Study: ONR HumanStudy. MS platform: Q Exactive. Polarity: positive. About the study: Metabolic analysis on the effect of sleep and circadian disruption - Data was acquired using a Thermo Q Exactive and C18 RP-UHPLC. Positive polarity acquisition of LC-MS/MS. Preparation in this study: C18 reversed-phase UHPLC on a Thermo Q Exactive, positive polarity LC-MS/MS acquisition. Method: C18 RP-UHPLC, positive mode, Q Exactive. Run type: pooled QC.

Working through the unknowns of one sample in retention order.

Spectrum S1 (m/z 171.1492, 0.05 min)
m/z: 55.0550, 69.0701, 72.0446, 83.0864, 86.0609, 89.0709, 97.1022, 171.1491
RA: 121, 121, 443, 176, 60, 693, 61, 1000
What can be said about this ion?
Tentatively 3-Cyclohexyl-1,1-dimethylurea, CN(C)C(=O)NC1CCCCC1 (C9H18N2O, [M+H]+). Estimated probability 0.60.
Possible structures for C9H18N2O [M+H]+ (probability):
- 3-Cyclohexyl-1,1-dimethylurea, CN(C)C(=O)NC1CCCCC1: 0.60
- something else: 0.40
Annotated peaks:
- 55.0550 C4H7+
- 69.0701 C5H9+
- 72.0446 C3H6NO+ (loss of C6H13N)
- 83.0864 C6H11+ (loss of C3H8N2O)
- 86.0609 C4H8NO+ (loss of C5H11N)
- 89.0709 C3H9N2O+ (loss of C6H10)
- 97.1022 C7H13+ (loss of C2H6N2O)
- 171.1491 C9H19N2O+ precursor

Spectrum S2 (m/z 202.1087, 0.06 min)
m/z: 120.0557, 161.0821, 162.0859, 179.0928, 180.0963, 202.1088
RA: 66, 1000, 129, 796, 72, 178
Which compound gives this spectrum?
Ion formula C10H12N5+; adduct and structure open. This scan alone may not settle the call. Estimated probability 0.97.
Annotated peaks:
- 120.0557 C6H6N3+ (loss of C4H6N2)
- 161.0821 C8H9N4+ (loss of C2H3N)
- 202.1088 C10H12N5+ precursor

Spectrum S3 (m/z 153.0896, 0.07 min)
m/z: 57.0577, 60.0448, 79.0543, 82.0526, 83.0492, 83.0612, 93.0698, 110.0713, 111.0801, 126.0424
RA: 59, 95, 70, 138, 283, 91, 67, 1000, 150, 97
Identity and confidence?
Likely formula C9H12O2 ([M+H]+, ion C9H13O2+).

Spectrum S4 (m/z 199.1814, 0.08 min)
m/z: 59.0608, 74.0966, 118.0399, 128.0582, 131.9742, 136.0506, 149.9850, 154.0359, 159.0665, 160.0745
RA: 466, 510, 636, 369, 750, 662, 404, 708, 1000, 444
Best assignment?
Ion formula C11H23N2O+; adduct and structure open. This scan alone may not settle the call. Some main peaks are unassigned, so the spectrum may be mixed.

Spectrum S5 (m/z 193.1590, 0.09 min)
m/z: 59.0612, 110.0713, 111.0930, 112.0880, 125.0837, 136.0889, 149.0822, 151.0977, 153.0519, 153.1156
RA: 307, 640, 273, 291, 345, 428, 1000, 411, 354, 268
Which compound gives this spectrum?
Ion formula C13H21O+; adduct and structure open. This scan alone may not settle the call. Some main peaks are unassigned, so the spectrum may be mixed.

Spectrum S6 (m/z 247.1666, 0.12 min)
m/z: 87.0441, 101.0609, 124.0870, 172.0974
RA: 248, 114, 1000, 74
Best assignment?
Possibly a dimer of the ion at 124.0870. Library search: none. No confident formula.

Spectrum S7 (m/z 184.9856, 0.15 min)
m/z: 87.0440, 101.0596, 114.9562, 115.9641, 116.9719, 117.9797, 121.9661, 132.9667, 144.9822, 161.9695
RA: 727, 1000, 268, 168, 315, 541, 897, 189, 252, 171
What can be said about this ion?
Likely inorganic or metal-containing ion. Estimated probability 0.80.

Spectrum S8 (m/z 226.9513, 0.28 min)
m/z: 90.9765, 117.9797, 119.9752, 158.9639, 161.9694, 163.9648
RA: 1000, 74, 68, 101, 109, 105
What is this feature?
Likely inorganic or metal-containing ion. Estimated probability 0.80.

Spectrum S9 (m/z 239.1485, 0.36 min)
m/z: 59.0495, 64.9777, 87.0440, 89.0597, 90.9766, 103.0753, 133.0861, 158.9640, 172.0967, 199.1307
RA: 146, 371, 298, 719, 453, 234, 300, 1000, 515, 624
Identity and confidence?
Ion formula probably C10H23O6+. Some main peaks are unassigned, so the spectrum may be mixed.

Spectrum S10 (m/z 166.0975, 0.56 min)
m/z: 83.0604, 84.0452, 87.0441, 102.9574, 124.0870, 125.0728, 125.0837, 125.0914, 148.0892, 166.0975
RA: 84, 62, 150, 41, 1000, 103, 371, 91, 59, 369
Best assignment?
Likely formula C8H11N3O ([M+H]+, ion C8H12N3O+). Estimated probability 0.88.
Possible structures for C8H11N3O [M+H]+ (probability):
- N-(2,5-dimethylpyrimidin-4-yl)acetamide, CC(=O)Nc1nc(C)ncc1C (in silico): 0.09
- CC(=O)Nc1cnc(C)nc1C (in silico): 0.04
- CC(=O)Nc1nc(C)cnc1C (in silico): 0.04
- something else: 0.83
Annotated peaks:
- 83.0604 C4H7N2+ (loss of C4H5NO)
- 84.0452 C4H6NO+ (loss of C4H6N2)
- 124.0870 C6H10N3+ (loss of C2H2O)
- 166.0975 C8H12N3O+ precursor

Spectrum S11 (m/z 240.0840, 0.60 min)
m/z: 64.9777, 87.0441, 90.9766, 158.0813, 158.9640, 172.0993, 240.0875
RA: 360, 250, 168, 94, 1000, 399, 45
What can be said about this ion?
Ion formula probably C9H15NNaO5+. Another ion of the same compound would help confirm this. Some main peaks are unassigned, so the spectrum may be mixed.

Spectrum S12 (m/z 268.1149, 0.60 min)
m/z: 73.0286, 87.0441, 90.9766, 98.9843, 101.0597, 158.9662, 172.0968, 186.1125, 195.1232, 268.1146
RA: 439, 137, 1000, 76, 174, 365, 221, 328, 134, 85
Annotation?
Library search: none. No confident formula.

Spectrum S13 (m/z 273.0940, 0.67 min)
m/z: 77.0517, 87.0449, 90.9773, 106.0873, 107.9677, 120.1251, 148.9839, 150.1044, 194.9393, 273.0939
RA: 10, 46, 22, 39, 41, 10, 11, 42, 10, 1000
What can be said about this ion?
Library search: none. No confident formula.

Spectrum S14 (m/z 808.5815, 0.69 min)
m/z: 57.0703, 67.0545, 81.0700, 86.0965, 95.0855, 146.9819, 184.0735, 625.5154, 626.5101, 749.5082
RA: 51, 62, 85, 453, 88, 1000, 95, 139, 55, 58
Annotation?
Likely formula C44H84NO8P ([M+Na]+, ion C44H84NNaO8P+). Class: Glycerophospholipids. Estimated probability 0.73.
Annotated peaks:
- 57.0703 C4H9+
- 67.0545 C5H7+
- 81.0700 C6H9+
- 86.0965 C5H12N+
- 95.0855 C7H11+
- 146.9819 C2H5NaO4P+
- 749.5082 C41H75NaO8P+ (loss of C3H9N)

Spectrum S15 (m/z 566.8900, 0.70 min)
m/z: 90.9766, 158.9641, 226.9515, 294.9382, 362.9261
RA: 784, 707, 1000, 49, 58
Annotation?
Likely inorganic or metal-containing ion. Estimated probability 0.80.

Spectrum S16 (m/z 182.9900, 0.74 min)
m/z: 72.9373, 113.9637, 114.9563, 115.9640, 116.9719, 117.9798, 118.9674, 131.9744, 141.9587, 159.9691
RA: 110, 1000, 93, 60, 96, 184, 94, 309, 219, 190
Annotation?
Likely inorganic or metal-containing ion. Estimated probability 0.80.

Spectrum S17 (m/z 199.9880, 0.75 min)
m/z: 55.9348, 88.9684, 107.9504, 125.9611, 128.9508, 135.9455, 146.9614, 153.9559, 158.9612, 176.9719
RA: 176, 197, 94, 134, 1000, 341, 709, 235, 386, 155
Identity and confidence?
Likely inorganic or metal-containing ion. Estimated probability 0.80.

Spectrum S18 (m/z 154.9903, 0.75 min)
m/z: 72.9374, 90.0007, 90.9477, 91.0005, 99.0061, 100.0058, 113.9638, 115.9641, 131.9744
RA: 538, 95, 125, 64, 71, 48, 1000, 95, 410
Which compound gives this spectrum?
Likely inorganic or metal-containing ion. Estimated probability 0.80.

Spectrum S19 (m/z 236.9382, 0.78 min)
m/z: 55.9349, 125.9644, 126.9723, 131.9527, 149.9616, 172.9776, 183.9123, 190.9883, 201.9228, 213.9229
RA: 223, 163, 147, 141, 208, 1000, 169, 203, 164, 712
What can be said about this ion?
Likely inorganic or metal-containing ion. Estimated probability 0.80.

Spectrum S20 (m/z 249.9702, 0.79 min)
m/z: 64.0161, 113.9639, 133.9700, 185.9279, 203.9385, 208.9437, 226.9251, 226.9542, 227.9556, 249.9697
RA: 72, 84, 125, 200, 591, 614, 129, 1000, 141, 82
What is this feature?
Likely inorganic or metal-containing ion. Estimated probability 0.80.

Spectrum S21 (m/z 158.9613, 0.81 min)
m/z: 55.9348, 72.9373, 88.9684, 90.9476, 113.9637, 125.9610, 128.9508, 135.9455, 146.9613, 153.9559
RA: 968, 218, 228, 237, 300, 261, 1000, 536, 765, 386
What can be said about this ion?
Likely inorganic or metal-containing ion. Estimated probability 0.80.

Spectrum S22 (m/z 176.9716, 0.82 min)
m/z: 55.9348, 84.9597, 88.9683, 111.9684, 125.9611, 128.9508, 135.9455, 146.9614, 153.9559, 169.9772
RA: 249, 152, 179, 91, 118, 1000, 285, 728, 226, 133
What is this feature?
Likely inorganic or metal-containing ion. Estimated probability 0.80.

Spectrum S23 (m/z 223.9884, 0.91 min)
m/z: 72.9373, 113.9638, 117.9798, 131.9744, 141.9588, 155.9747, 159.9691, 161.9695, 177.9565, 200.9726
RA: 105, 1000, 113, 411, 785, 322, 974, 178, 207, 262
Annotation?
Likely inorganic or metal-containing ion. Estimated probability 0.80.

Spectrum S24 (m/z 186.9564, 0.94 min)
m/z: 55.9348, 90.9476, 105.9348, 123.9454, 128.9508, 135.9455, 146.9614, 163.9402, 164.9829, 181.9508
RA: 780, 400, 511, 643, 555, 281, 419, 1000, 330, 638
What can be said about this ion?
Likely inorganic or metal-containing ion. Estimated probability 0.80.

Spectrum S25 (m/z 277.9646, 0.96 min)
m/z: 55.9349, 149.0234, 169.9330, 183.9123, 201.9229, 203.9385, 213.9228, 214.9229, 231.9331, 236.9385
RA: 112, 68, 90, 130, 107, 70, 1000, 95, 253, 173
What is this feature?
Likely inorganic or metal-containing ion. Estimated probability 0.80.

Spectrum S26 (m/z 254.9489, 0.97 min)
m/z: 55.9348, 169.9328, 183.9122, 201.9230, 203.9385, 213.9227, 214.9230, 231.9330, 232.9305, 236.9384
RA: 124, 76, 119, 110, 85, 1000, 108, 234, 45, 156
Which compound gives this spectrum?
Likely inorganic or metal-containing ion. Estimated probability 0.80.

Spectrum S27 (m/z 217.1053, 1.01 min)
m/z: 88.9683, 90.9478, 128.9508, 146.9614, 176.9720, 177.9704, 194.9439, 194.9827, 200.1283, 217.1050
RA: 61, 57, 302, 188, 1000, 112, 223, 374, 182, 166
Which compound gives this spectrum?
Ion formula probably C10H17O5+. Another ion of the same compound would help confirm this. Some main peaks are unassigned, so the spectrum may be mixed.

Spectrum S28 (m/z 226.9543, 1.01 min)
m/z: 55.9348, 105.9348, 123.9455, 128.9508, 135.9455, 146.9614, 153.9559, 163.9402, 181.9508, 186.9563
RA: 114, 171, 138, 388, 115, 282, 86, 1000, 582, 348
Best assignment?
Likely inorganic or metal-containing ion. Estimated probability 0.80.

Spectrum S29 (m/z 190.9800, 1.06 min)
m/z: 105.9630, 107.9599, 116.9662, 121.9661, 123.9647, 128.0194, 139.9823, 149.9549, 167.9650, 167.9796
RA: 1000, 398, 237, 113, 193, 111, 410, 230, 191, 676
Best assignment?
Likely inorganic or metal-containing ion. Estimated probability 0.80.

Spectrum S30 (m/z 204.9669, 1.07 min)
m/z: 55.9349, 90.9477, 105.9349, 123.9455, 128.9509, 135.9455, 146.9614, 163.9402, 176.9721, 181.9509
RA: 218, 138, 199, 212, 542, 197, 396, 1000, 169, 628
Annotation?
Likely inorganic or metal-containing ion. Estimated probability 0.80.

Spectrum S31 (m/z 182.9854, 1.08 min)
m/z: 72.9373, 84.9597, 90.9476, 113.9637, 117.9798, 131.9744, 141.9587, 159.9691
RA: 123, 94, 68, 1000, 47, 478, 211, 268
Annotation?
Likely inorganic or metal-containing ion. Estimated probability 0.80.

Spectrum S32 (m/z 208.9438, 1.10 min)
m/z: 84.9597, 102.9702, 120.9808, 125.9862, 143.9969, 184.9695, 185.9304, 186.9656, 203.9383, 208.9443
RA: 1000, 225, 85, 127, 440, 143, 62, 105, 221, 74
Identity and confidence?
Likely inorganic or metal-containing ion. Estimated probability 0.80.

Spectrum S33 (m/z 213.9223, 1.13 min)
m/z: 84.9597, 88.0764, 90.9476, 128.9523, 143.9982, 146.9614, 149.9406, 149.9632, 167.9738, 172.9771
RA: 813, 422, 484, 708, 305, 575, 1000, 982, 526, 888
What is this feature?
Likely inorganic or metal-containing ion. Estimated probability 0.80.

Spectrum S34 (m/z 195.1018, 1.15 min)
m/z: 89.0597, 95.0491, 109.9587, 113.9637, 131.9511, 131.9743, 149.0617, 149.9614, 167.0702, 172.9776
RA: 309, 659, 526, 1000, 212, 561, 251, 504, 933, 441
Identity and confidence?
Ion formula C11H15O3+; adduct and structure open. Some main peaks are unassigned, so the spectrum may be mixed.
